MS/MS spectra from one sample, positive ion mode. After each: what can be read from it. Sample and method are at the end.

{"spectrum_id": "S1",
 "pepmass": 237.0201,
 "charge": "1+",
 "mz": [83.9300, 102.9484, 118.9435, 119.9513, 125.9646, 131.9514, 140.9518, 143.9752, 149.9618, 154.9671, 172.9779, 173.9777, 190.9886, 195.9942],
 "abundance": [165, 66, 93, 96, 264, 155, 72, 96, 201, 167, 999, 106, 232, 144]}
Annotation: Reads as inorganic or metal-containing ion. Estimated probability 0.80. Observed at 7.8 min.

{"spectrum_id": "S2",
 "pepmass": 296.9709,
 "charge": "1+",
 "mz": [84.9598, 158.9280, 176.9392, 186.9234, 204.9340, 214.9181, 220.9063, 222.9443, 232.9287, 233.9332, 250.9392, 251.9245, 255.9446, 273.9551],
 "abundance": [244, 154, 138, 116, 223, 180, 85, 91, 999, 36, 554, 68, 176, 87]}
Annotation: Reads as inorganic or metal-containing ion. Estimated probability 0.80. Observed at 7.8 min.

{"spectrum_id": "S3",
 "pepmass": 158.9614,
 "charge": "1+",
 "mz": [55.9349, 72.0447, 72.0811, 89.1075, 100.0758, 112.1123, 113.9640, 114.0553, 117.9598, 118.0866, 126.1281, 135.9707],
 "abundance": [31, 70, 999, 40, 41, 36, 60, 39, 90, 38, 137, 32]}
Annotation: Reads as inorganic or metal-containing ion. This scan alone may not settle the call. Estimated probability 0.78. Observed at 7.8 min.

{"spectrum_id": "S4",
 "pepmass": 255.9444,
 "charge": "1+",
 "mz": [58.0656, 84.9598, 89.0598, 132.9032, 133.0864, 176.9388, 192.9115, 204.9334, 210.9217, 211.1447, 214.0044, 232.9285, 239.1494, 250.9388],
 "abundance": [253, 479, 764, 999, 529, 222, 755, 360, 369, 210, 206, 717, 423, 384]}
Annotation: Reads as inorganic or metal-containing ion. Estimated probability 0.80. Observed at 7.8 min.

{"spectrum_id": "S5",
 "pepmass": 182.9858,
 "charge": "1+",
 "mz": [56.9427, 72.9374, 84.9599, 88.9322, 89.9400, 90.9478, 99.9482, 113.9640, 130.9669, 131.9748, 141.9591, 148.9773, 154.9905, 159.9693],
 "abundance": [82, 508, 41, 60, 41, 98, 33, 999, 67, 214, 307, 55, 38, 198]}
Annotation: Reads as inorganic or metal-containing ion. Estimated probability 0.80. Observed at 7.8 min.

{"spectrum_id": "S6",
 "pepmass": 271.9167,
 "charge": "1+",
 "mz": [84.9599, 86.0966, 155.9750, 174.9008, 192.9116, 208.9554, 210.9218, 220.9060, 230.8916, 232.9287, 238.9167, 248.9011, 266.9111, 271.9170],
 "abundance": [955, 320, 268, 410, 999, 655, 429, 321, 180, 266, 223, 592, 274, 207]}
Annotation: Reads as inorganic or metal-containing ion. Estimated probability 0.80. Observed at 7.8 min.

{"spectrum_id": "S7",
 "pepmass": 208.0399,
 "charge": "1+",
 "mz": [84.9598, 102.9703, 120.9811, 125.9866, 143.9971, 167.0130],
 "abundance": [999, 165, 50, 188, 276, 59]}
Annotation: Reads as calcium adduct ion (CaC7H10N3O2+). Estimated probability 0.80. Observed at 7.8 min.

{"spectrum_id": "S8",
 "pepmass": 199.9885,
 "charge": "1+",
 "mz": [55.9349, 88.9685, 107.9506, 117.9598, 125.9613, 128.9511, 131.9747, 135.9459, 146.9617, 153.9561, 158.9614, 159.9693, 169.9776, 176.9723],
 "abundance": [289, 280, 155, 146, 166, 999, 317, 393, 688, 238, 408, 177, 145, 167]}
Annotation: Reads as inorganic or metal-containing ion. Estimated probability 0.80. Observed at 7.8 min.

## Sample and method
Organism or sample type: Mus musculus
Instrument: Q-Exactive
Material: feces
Dataset: assorted dataset
Accession: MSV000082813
